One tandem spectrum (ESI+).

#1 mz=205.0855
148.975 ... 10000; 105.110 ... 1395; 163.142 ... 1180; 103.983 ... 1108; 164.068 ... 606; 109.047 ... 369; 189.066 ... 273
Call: Best ion formula, uncertain: C12H13O3+. This scan alone may not settle the call. Some main peaks are unassigned, so the spectrum may be mixed. Elutes at 29.1 min.

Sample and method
Instrument: LTQ Velos ETD
Sample: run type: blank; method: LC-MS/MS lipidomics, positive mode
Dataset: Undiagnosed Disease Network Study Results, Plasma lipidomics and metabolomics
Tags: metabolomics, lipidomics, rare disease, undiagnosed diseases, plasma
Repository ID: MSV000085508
